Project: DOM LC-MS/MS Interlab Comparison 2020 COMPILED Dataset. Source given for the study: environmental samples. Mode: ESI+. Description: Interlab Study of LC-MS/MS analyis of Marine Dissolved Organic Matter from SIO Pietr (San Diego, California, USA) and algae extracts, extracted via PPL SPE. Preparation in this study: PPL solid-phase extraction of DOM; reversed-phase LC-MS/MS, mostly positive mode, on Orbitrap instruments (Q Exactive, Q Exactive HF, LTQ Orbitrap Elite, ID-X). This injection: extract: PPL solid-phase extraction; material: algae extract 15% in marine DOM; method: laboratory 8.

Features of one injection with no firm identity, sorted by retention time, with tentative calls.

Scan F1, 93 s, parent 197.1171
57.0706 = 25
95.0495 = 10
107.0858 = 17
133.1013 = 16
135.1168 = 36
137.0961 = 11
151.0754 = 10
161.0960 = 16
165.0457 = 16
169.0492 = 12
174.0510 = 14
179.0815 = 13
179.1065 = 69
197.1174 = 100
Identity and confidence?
Tentatively Loliolide, CC1(C)CC(O)CC2(C)OC(=O)C=C12 or a related isomer (C11H16O3, [M+H]+). Likely class: Benzofurans. Confidence 0.66.
Ranked candidates for C11H16O3 [M+H]+: Loliolide, CC1(C)CC(O)CC2(C)OC(=O)C=C12: 0.32; none of these: 0.68
Peak assignments: 57.0706 C4H9+ (loss of C7H8O3); 95.0495 C6H7O+ (loss of C5H10O2); 107.0858 C8H11+ (loss of C3H6O3); 133.1013 C10H13+ (loss of CH2O2 + H2O); 135.1168 C10H15+ (loss of CH2O3); 137.0961 C9H13O+ (loss of C2H4O2); 151.0754 C9H11O2+ (loss of C2H6O); 161.0960 C11H13O+ (loss of 2 H2O); 179.1065 C11H15O2+ (loss of H2O); 197.1174 C11H17O3+ (precursor)

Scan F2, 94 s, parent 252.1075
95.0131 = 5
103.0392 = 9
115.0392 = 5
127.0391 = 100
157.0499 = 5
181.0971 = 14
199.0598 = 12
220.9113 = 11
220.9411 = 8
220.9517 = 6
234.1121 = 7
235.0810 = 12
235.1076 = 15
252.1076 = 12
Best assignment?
Best ion formula, uncertain: C9H18NO7+. Confidence 0.53.
Peak assignments: 95.0131 C5H3O2+ (loss of C4H15NO5); 103.0392 C4H7O3+ (loss of C5H11NO4); 115.0392 C5H7O3+ (loss of C4H11NO4); 127.0391 C6H7O3+ (loss of C3H11NO4); 157.0499 C7H9O4+ (loss of C2H9NO3); 199.0598 C9H11O5+ (loss of 2 H2O + NH3); 235.0810 C9H15O7+ (loss of NH3); 252.1076 C9H18NO7+ (precursor)

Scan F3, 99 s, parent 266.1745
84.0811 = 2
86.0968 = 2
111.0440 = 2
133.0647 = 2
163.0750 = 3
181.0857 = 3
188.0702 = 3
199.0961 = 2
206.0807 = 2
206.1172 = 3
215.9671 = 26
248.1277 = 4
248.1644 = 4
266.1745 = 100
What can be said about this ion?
Composition C15H24NO3+; not identified further. This scan alone may not settle the call.

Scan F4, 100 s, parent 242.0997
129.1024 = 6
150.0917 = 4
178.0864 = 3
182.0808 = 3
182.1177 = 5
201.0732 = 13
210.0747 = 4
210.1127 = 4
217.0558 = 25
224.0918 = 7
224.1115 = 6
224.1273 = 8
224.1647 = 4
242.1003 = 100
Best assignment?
Best ion formula, uncertain: C9H17NNaO5+. This scan alone may not settle the call.

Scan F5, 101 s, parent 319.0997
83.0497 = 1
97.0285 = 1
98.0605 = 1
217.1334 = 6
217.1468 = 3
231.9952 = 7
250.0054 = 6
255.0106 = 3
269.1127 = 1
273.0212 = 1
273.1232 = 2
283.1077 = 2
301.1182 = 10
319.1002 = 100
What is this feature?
Likely metal adduct ion. Confidence 0.56.

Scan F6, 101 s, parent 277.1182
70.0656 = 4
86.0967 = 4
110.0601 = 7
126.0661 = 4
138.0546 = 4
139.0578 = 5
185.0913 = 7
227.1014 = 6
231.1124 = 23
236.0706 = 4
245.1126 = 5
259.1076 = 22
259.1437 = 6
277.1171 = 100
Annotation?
Mass differences fit H2O to 259.1076, CH2O2 to 231.1124. By mass alone: 126.0661 C5H8N3O+, 110.0601 C6H8NO+, 86.0967 C5H12N+, 70.0656 C4H8N+.

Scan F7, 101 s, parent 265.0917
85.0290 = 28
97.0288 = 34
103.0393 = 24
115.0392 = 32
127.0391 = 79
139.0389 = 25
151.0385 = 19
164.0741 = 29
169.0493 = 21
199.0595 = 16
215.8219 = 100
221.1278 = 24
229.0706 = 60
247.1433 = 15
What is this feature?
Mass differences fit 2 H2O to 229.0706, C6H10O5 to 103.0393, C6H12O6 to 85.0290. By mass alone: 127.0391 C6H7O3+, 115.0392 C5H7O3+, 103.0393 C4H7O3+, 97.0288 C5H5O2+, 85.0290 C4H5O2+.

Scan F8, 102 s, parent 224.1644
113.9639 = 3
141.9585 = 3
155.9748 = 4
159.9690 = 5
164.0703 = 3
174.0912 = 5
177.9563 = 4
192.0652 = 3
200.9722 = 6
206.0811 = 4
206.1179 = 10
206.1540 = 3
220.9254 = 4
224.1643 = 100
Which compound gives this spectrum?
Best ion formula, uncertain: C13H22NO2+. This spectrum alone may not be enough to confirm it.

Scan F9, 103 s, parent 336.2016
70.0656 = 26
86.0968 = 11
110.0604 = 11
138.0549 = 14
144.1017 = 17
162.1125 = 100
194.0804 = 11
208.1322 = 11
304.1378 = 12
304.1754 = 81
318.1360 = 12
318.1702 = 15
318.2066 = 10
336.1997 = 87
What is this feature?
Best ion formula, uncertain: C15H30NO7+. This scan alone may not settle the call. Confidence 0.73.
Peak assignments: 70.0656 C4H8N+; 86.0968 C5H12N+; 110.0604 C6H8NO+; 138.0549 C7H8NO2+ (loss of C8H22O5); 144.1017 C7H14NO2+ (loss of C8H16O5); 162.1125 C7H16NO3+ (loss of C8H14O4); 304.1754 C14H26NO6+ (loss of CH4O); 336.1997 C15H30NO7+ (precursor)

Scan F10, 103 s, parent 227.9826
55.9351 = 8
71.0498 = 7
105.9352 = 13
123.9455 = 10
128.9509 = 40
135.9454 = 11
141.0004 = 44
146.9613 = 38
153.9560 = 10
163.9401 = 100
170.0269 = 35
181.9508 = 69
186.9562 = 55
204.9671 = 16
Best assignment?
Likely inorganic or metal-containing ion. Confidence 0.80.

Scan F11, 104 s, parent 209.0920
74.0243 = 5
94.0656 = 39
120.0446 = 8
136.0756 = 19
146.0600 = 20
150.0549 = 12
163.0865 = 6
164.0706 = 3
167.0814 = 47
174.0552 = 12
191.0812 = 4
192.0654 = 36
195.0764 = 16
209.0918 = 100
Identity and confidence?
[M+H]+ of C10H12N2O3; probably Kynurenine, Nc1ccccc1C(=O)CC(N)C(=O)O or a near isomer. Confidence 0.81.
Ranked candidates for C10H12N2O3 [M+H]+: Kynurenine, Nc1ccccc1C(=O)CC(N)C(=O)O: 0.18; none of these: 0.82
Peak assignments: 74.0243 C2H4NO2+ (loss of C8H9NO); 94.0656 C6H8N+ (loss of C4H5NO3); 120.0446 C7H6NO+ (loss of C3H7NO2); 136.0756 C8H10NO+ (loss of C2H3NO2); 146.0600 C9H8NO+ (loss of CH5NO2); 150.0549 C8H8NO2+ (loss of C2H5NO); 163.0865 C9H11N2O+ (loss of CH2O2); 164.0706 C9H10NO2+ (loss of CH3NO); 167.0814 C8H11N2O2+ (loss of C2H2O); 174.0552 C10H8NO2+ (loss of H2O + NH3); 191.0812 C10H11N2O2+ (loss of H2O); 192.0654 C10H10NO3+ (loss of NH3); 195.0764 C9H11N2O3+ (loss of CH2); 209.0918 C10H13N2O3+ (precursor)

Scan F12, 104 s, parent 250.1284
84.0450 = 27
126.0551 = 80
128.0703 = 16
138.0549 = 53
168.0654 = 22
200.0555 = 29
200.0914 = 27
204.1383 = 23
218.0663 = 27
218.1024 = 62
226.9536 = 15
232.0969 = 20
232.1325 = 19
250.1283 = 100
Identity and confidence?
Ion C10H20NO6+, likely [M+H]+ of C10H19NO6; structure open. Likely class: Organooxygen compounds. Confidence 0.84.
Peak assignments: 84.0450 C4H6NO+ (loss of C6H14O5); 126.0551 C6H8NO2+ (loss of C4H12O4); 128.0703 C6H10NO2+ (loss of C4H10O4); 138.0549 C7H8NO2+ (loss of C3H12O4); 168.0654 C8H10NO3+ (loss of C2H10O3); 200.0914 C9H14NO4+ (loss of CH6O2); 218.1024 C9H16NO5+ (loss of CH4O); 250.1283 C10H20NO6+ (precursor)

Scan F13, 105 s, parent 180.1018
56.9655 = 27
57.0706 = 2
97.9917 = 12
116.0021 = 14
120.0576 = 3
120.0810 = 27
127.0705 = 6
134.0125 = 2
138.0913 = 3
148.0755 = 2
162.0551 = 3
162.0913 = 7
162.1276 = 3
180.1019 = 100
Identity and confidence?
Ion C10H14NO2+, likely [M+H]+ of C10H13NO2; structure open.

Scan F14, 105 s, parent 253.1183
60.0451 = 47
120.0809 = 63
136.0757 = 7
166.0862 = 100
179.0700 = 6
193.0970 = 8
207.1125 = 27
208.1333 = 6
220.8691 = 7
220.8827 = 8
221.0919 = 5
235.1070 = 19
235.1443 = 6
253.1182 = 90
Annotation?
Tentatively Ser-phe, NC(CO)C(=O)NC(Cc1ccccc1)C(=O)O or a related isomer (C12H16N2O4, [M+H]+). Likely class: Carboxylic acids and derivatives. Confidence 0.63.
Ranked candidates for C12H16N2O4 [M+H]+: Ser-phe, NC(CO)C(=O)NC(Cc1ccccc1)C(=O)O: 0.63; none of these: 0.37
Peak assignments: 60.0451 C2H6NO+ (loss of C10H11NO3); 120.0809 C8H10N+ (loss of C4H7NO4); 136.0757 C8H10NO+ (loss of C4H7NO3); 166.0862 C9H12NO2+ (loss of C3H5NO2); 179.0700 C10H11O3+ (loss of C2H6N2O); 193.0970 C10H13N2O2+ (loss of C2H4O2); 207.1125 C11H15N2O2+ (loss of CH2O2); 221.0919 C11H13N2O3+ (loss of CH4O); 253.1182 C12H17N2O4+ (precursor)

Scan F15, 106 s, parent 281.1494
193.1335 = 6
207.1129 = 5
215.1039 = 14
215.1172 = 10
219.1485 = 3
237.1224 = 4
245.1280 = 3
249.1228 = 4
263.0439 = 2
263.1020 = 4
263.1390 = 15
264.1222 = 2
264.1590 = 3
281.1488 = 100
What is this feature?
Ion C14H21N2O4+, likely [M+H]+ of C14H20N2O4; structure open. Confidence 0.81.
Ranked candidates for C14H20N2O4 [M+H]+: NCCCC(NC(Cc1ccccc1)C(=O)O)C(=O)O: 0.26; 2-(5-aminopentanoylamino)-3-(4-hydroxyphenyl)propanoic acid, NCCCCC(=O)NC(Cc1ccc(O)cc1)C(=O)O: 0.04; none of these: 0.70
Peak assignments: 193.1335 C11H17N2O+ (loss of C3H4O3); 207.1129 C11H15N2O2+ (loss of C3H6O2); 215.1039 C9H15N2O4+ (loss of C5H6); 245.1280 C14H17N2O2+ (loss of 2 H2O); 249.1228 C13H17N2O3+ (loss of CH4O); 263.1390 C14H19N2O3+ (loss of H2O); 281.1488 C14H21N2O4+ (precursor)

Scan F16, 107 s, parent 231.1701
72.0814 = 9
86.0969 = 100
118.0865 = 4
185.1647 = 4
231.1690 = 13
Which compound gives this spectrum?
Tentatively H-Ile-Val-OH, CCC(C)C(N)C(=O)NC(C(=O)O)C(C)C or a related isomer (C11H22N2O3, [M+H]+). Likely class: Carboxylic acids and derivatives. Confidence 0.57.
Ranked candidates for C11H22N2O3 [M+H]+: H-Ile-Val-OH, CCC(C)C(N)C(=O)NC(C(=O)O)C(C)C: 0.41; Leucylvaline, CC(C)CC(N)C(=O)NC(C(=O)O)C(C)C: 0.06; none of these: 0.53
Peak assignments: 72.0814 C4H10N+ (loss of C7H13NO3); 86.0969 C5H12N+ (loss of C6H11NO3); 185.1647 C10H21N2O+ (loss of CH2O2); 231.1690 C11H23N2O3+ (precursor)

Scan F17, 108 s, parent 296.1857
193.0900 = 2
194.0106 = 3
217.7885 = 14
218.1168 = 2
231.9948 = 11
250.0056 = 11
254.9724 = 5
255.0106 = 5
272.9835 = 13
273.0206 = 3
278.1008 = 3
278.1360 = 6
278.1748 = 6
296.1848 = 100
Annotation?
Best ion formula, uncertain: C16H26NO4+. This scan alone may not settle the call.

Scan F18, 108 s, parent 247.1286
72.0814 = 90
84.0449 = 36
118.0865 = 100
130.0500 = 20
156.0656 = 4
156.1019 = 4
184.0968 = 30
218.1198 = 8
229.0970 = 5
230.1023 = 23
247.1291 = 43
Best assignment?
[M+H]+ of C10H18N2O5, probably gamma-glutamylvaline, CC(C)C(NC(=O)CCC(N)C(=O)O)C(=O)O. Confidence 0.70.
Ranked candidates for C10H18N2O5 [M+H]+: gamma-glutamylvaline, CC(C)C(NC(=O)CCC(N)C(=O)O)C(=O)O: 0.70; 2-amino-5-[[(1S)-1-carboxybutyl]amino]-5-oxopentanoic acid, CCCC(NC(=O)CCC(N)C(=O)O)C(=O)O: 0.04; none of these: 0.26
Peak assignments: 72.0814 C4H10N+ valine immonium; 84.0449 C4H6NO+ (loss of C6H13NO4); 118.0865 C5H12NO2+ (loss of C5H7NO3); 130.0500 C5H8NO3+ (loss of C5H11NO2); 156.0656 C7H10NO3+ (loss of C3H9NO2); 156.1019 C8H14NO2+ (loss of C2H5NO3); 184.0968 C9H14NO3+ (loss of CH5NO2); 230.1023 C10H16NO5+ (loss of NH3); 247.1291 C10H19N2O5+ (precursor)

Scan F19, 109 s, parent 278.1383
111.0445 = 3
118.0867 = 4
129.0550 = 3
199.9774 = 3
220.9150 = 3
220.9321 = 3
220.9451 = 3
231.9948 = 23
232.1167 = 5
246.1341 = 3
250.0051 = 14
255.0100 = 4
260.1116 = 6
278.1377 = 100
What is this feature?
Composition C15H20NO4+; not identified further. This scan alone may not settle the call.

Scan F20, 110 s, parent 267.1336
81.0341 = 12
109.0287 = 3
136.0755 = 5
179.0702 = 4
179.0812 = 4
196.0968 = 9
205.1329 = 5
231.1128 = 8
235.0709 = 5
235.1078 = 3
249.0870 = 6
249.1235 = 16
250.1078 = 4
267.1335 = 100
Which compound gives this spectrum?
Ion C13H19N2O4+, likely [M+H]+ of C13H18N2O4; structure open. Confidence 0.72.
Ranked candidates for C13H18N2O4 [M+H]+: 2-(4-aminobutanoylamino)-3-(4-hydroxyphenyl)propanoic acid, NCCCC(=O)NC(Cc1ccc(O)cc1)C(=O)O: 0.19; CC(CC(N)=O)NC(Cc1ccc(O)cc1)C(=O)O: 0.10; jenamidine B, CC(=CC(C)O)C1=CC(=O)N2CCCC(=O)C2(O)N1: 0.04; none of these: 0.67
Peak assignments: 81.0341 C5H5O+ (loss of C8H14N2O3); 109.0287 C6H5O2+ (loss of C7H14N2O2); 136.0755 C8H10NO+ (loss of C5H9NO3); 179.0702 C10H11O3+ (loss of C3H8N2O); 179.0812 C9H11N2O2+ (loss of C4H8O2); 196.0968 C10H14NO3+ (loss of C3H5NO); 231.1128 C13H15N2O2+ (loss of 2 H2O); 235.1078 C12H15N2O3+ (loss of CH4O); 249.1235 C13H17N2O3+ (loss of H2O); 250.1078 C13H16NO4+ (loss of NH3); 267.1335 C13H19N2O4+ (precursor)

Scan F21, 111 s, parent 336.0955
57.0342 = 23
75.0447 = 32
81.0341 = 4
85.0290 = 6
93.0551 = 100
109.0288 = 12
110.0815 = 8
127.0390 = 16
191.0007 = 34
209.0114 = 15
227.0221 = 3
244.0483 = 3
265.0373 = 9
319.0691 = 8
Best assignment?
Tentatively O=S(=O)(O)CC1OC(OCC(O)CO)C(O)C(O)C1O or a related isomer (C9H18O10S, [M+NH4]+). Likely class: Glycerolipids. Confidence 0.52.
Ranked candidates for C9H18O10S [M+NH4]+: O=S(=O)(O)CC1OC(OCC(O)CO)C(O)C(O)C1O: 0.40; O=S(=O)(O)CC1OC(OC(CO)CO)C(O)C(O)C1O: 0.09; none of these: 0.51
Peak assignments: 57.0342 C3H5O+; 75.0447 C3H7O2+; 85.0290 C4H5O2+; 93.0551 C3H9O3+; 109.0288 C6H5O2+; 127.0390 C6H7O3+; 191.0007 C6H7O5S+ (loss of C3H15NO5); 209.0114 C6H9O6S+ (loss of C3H13NO4); 265.0373 C9H13O7S+ (loss of H9NO3); 319.0691 C9H19O10S+ (loss of NH3)

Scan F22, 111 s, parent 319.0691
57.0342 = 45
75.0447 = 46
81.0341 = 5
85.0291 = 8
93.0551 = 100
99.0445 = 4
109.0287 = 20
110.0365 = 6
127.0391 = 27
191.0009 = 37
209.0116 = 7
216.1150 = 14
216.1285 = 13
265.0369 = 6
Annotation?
Tentatively O=S(=O)(O)CC1OC(OCC(O)CO)C(O)C(O)C1O or a related isomer (C9H18O10S, [M+H]+). Likely class: Glycerolipids. Confidence 0.52.
Ranked candidates for C9H18O10S [M+H]+: O=S(=O)(O)CC1OC(OCC(O)CO)C(O)C(O)C1O: 0.30; O=S(=O)(O)CC1OC(OC(CO)CO)C(O)C(O)C1O: 0.12; none of these: 0.58
Peak assignments: 57.0342 C3H5O+; 75.0447 C3H7O2+; 81.0341 C5H5O+; 85.0291 C4H5O2+; 93.0551 C3H9O3+; 99.0445 C5H7O2+; 109.0287 C6H5O2+; 127.0391 C6H7O3+ (loss of C3H12O7S); 191.0009 C6H7O5S+ (loss of C3H12O5); 209.0116 C6H9O6S+ (loss of C3H10O4)

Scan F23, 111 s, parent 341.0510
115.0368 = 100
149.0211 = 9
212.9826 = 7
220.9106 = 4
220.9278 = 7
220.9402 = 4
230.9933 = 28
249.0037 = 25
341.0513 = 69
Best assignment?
Tentatively O=S(=O)(O)CC1OC(OCC(O)CO)C(O)C(O)C1O or a related isomer (C9H18O10S, [M+Na]+). Likely class: Glycerolipids. Confidence 0.52.
Ranked candidates for C9H18O10S [M+Na]+: O=S(=O)(O)CC1OC(OCC(O)CO)C(O)C(O)C1O: 0.40; O=S(=O)(O)CC1OC(OC(CO)CO)C(O)C(O)C1O: 0.13; none of these: 0.47
Peak assignments: 115.0368 C3H8NaO3+; 249.0037 C6H10NaO7S+ (loss of C3H8O3); 341.0513 C9H18NaO10S+ (precursor)

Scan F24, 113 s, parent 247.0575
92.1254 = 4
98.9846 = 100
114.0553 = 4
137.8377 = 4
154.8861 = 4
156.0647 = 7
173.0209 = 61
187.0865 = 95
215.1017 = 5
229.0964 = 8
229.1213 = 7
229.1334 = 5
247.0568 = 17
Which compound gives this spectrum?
Ion C6H16O8P+, likely [M+H]+ of C6H15O8P; structure open. Confidence 0.85.
Ranked candidates for C6H15O8P [M+H]+: glycero-3-phospho-(1'-glycerol), O=P(O)(OCC(O)CO)OCC(O)CO: 0.38; bis(1,3-dihydroxypropan-2-yl) hydrogen phosphate, O=P(O)(OC(CO)CO)OC(CO)CO: 0.05; none of these: 0.57
Peak assignments: 98.9846 H4O4P+ (loss of C6H12O4); 173.0209 C3H10O6P+ (loss of C3H6O2); 247.0568 C6H16O8P+ (precursor)

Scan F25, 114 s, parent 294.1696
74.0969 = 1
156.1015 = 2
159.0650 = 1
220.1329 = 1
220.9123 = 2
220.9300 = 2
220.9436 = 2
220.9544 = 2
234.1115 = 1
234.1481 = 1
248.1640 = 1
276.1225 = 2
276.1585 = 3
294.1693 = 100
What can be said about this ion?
Best ion formula, uncertain: C16H24NO4+.

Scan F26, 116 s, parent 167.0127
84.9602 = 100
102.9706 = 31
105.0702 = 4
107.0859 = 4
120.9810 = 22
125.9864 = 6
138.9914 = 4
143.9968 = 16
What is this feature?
Likely inorganic or metal-containing ion. Confidence 0.80.

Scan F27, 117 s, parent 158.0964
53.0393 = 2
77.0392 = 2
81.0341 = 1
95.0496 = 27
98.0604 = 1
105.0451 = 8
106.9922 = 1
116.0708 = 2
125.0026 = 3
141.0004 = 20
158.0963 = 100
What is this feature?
By mass alone: 77.0392 C6H5+.

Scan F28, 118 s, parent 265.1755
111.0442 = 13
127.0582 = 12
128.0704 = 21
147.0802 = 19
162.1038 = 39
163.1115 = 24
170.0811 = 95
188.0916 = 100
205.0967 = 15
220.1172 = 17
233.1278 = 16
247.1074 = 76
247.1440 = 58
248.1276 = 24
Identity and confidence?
Best ion formula, uncertain: C11H25N2O5+.

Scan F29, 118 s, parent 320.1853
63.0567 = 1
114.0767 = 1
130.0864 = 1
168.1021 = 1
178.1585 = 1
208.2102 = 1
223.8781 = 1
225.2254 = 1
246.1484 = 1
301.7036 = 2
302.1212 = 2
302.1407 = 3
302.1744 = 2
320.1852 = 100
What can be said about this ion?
Best ion formula, uncertain: C18H26NO4+.
